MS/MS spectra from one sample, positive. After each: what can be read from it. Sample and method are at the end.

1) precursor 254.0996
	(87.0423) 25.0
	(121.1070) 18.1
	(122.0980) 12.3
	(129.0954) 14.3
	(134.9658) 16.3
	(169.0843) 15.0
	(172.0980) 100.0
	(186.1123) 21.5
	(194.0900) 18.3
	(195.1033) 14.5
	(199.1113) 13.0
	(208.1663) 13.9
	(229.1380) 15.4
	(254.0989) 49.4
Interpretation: Best ion formula, uncertain: C10H17NNaO5+. Another ion of the same compound would help confirm this. RT 3.3 min.

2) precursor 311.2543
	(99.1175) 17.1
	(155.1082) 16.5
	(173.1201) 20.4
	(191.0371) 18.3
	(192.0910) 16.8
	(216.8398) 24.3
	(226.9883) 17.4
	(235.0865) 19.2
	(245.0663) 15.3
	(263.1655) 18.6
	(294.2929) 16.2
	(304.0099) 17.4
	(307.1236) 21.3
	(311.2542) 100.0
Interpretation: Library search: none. Formula: undetermined. Small ions: 99.1175 C7H15+. RT 3.3 min.

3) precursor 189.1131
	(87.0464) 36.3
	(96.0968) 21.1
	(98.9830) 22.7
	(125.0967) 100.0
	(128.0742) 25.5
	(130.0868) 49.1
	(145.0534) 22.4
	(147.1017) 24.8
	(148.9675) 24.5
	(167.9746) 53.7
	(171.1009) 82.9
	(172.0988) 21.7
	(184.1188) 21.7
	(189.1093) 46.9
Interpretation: C9H17O4+; most likely C9H16O4 as [M+H]+. No structure assigned. Much of the strong signal is not assigned to this ion. RT 3.3 min.

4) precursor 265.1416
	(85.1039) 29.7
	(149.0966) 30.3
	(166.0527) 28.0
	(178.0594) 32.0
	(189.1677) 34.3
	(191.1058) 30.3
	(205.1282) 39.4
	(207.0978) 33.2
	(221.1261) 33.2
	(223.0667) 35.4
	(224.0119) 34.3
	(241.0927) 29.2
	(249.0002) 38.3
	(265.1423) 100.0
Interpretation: Best ion formula, uncertain: C13H22NaO4+. Another ion of the same compound would help confirm this. Much of the strong signal is not assigned to this ion. RT 3.3 min.

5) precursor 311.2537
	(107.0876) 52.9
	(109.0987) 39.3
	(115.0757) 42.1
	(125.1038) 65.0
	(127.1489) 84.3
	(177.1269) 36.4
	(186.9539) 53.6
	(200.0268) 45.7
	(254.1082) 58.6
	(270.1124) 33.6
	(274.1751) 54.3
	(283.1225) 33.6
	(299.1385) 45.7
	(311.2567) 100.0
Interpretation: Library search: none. Formula: undetermined. Small ions: 127.1489 C9H19+. RT 3.3 min.

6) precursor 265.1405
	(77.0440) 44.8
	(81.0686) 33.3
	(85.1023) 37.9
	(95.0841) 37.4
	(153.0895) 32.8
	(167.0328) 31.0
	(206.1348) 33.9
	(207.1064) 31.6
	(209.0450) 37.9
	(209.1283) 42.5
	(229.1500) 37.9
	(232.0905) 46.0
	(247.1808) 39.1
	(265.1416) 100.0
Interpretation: Best ion formula, uncertain: C13H22NaO4+. Another ion of the same compound would help confirm this. Much of the strong signal is not assigned to this ion. RT 3.3 min.

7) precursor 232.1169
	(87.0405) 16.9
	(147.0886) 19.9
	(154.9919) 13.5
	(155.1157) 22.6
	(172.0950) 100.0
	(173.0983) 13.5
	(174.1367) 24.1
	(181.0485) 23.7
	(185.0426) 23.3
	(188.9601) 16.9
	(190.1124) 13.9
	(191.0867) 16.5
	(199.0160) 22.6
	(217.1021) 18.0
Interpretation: Best ion formula, uncertain: C10H18NO5+. This scan alone may not settle the call. Much of the strong signal is not assigned to this ion. RT 3.3 min.

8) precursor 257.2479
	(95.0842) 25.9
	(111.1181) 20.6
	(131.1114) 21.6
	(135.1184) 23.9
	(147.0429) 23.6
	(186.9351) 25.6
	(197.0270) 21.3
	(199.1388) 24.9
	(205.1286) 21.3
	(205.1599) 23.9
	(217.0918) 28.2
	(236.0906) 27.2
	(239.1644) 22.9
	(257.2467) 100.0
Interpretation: Best ion formula, uncertain: C16H33O2+. Much of the strong signal is not assigned to this ion. RT 3.3 min.

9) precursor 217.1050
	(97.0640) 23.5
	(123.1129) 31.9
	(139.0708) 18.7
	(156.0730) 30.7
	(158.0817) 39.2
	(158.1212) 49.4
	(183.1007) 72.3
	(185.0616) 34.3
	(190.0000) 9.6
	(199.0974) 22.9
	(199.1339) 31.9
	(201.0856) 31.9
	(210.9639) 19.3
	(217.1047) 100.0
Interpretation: Best ion formula, uncertain: C9H14N4NaO+. This scan alone may not settle the call. Much of the strong signal is not assigned to this ion. RT 3.3 min.

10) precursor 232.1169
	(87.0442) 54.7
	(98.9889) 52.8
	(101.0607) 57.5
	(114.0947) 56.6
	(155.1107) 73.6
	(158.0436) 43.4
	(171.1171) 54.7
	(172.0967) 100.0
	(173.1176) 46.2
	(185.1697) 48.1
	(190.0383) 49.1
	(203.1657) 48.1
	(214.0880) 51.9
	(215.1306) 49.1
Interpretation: Best ion formula, uncertain: C10H18NO5+. This scan alone may not settle the call. Much of the strong signal is not assigned to this ion. RT 3.4 min.

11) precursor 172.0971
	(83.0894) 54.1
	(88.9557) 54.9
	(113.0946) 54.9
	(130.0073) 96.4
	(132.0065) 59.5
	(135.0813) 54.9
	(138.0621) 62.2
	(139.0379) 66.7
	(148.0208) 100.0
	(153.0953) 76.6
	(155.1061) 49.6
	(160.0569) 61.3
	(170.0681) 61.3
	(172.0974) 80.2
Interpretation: Best ion formula, uncertain: C8H14NO3+. Much of the strong signal is not assigned to this ion. RT 3.4 min.

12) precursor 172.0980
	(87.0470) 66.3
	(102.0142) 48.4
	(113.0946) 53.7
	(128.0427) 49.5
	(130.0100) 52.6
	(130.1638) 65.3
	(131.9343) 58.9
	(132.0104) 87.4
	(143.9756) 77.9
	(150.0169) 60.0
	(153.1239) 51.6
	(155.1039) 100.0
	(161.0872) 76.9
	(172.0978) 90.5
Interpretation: Best ion formula, uncertain: C8H14NO3+. This scan alone may not settle the call. Much of the strong signal is not assigned to this ion. RT 3.4 min.

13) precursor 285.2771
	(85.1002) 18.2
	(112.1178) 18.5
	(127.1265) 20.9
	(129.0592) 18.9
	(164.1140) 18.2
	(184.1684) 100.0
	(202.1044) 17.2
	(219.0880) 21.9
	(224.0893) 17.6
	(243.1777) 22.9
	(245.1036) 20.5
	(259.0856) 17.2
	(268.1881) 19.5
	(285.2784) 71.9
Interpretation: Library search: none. Formula: undetermined. Small ions: 85.1002 C6H13+. RT 3.4 min.

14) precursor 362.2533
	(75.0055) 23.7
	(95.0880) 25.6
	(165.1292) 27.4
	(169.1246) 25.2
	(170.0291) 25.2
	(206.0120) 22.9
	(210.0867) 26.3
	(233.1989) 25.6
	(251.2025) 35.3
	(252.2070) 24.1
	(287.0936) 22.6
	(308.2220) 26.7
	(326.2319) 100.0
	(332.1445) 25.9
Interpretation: Best ion formula, uncertain: C18H36NO6+. This scan alone may not settle the call. Much of the strong signal is not assigned to this ion. RT 3.4 min.

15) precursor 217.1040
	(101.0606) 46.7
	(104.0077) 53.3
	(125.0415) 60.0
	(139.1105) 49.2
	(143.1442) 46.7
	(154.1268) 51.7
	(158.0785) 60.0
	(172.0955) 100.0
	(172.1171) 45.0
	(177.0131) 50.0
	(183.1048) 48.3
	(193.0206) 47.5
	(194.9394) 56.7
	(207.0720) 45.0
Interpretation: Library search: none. Formula: undetermined. RT 3.5 min.

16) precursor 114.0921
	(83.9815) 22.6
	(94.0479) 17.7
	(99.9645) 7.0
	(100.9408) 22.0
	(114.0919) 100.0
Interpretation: The ion is C6H12NO+. This scan alone may not settle the call. RT 3.5 min.

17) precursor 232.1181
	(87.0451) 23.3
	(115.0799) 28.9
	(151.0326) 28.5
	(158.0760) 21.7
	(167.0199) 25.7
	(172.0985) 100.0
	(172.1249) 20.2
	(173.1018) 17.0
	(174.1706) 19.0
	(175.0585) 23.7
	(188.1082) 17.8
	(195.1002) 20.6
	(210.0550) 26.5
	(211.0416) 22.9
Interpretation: Best ion formula, uncertain: C10H18NO5+. Much of the strong signal is not assigned to this ion. RT 3.6 min.

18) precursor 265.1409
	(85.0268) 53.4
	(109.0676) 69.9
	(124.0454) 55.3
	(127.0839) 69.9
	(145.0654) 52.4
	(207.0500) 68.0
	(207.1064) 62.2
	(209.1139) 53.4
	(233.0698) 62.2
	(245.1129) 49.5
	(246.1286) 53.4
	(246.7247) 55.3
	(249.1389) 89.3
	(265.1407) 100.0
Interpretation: Best ion formula, uncertain: C13H22NaO4+. Another ion of the same compound would help confirm this. Much of the strong signal is not assigned to this ion. RT 3.6 min.

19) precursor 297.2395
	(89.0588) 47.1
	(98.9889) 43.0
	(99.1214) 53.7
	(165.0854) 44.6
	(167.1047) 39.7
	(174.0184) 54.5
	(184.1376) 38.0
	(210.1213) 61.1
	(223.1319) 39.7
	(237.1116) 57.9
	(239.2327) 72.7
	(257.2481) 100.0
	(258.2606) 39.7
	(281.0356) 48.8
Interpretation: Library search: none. Formula: undetermined. Small ions: 89.0588 C4H9O2+. Commonly read as 89.0588 (polyethylene glycol unit), though other structures fit. RT 3.6 min.

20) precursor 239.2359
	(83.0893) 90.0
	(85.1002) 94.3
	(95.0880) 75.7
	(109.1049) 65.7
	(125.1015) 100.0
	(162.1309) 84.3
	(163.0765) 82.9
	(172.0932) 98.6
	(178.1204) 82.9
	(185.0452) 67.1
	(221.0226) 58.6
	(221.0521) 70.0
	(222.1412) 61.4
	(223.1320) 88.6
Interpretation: Best ion formula, uncertain: C16H31O+. This scan alone may not settle the call. Much of the strong signal is not assigned to this ion. RT 3.7 min.

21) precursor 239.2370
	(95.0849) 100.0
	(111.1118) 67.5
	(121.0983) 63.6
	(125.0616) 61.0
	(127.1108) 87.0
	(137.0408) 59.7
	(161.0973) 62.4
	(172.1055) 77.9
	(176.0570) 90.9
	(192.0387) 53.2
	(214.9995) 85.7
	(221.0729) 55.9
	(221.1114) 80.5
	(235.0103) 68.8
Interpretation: C16H31O+; most likely C16H30O as [M+H]+. No structure assigned. Much of the strong signal is not assigned to this ion. RT 3.8 min.

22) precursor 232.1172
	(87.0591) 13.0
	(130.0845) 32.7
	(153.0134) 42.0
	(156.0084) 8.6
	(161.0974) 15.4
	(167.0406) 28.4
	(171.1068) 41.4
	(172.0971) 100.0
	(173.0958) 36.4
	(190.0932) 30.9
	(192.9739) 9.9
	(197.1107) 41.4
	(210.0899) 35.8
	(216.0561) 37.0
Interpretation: Best ion formula, uncertain: C10H18NO5+. This scan alone may not settle the call. Much of the strong signal is not assigned to this ion. RT 3.8 min.

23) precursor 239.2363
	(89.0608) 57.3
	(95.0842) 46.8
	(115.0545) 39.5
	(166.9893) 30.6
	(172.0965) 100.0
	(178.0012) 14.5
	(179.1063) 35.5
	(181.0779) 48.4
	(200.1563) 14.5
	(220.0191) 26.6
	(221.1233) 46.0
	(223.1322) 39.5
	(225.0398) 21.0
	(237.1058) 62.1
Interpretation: Best ion formula, uncertain: C16H31O+. This scan alone may not settle the call. Much of the strong signal is not assigned to this ion. RT 3.8 min.

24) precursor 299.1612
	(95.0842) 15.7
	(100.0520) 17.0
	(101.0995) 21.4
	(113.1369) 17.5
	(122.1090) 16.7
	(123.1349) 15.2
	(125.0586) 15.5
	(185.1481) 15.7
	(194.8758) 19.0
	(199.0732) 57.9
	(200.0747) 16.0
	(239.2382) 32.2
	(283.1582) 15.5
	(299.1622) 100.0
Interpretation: Best ion formula, uncertain: C12H28O6P+. This scan alone may not settle the call. Much of the strong signal is not assigned to this ion. RT 3.8 min.

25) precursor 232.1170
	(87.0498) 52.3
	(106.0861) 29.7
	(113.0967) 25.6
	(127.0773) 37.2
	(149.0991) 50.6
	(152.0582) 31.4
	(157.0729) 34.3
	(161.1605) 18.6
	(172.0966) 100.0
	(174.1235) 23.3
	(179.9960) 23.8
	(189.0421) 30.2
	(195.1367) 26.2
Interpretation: Best ion formula, uncertain: C10H18NO5+. This scan alone may not settle the call. RT 3.8 min.

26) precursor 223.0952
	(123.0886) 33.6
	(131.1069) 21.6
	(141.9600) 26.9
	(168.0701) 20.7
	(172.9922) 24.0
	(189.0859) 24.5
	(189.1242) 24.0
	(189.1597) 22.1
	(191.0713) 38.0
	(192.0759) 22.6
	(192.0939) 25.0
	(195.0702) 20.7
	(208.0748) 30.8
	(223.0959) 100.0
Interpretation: The ion is C12H15O4+. This scan alone may not settle the call. RT 3.9 min.

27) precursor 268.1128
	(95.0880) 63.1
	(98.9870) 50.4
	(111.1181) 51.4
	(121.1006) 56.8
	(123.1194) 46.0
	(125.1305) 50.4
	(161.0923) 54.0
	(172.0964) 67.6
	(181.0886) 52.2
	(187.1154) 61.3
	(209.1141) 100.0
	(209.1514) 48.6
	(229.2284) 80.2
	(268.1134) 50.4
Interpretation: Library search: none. Formula: undetermined. Small ions: 121.1006 C9H13+. RT 4.0 min.

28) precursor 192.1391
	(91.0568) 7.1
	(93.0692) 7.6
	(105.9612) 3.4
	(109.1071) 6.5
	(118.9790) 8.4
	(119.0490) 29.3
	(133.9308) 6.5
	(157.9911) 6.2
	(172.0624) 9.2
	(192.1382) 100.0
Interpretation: The ion is C12H18NO+. RT 4.4 min.

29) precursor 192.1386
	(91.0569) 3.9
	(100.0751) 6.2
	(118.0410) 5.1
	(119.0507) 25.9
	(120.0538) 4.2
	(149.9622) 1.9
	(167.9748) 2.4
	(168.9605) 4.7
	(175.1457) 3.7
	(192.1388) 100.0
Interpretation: [M+H]+ of C12H17NO; best candidate, uncertain: DEET, CCN(CC)C(=O)c1cccc(C)c1. RT 4.4 min.

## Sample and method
Sample origin: Homo sapiens
Mass spectrometer: maXis
Preparation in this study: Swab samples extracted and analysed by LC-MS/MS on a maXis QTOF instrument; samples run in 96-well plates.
Sample: material: skin of right hand
Data set: Amazon skin and environmental samples
MassIVE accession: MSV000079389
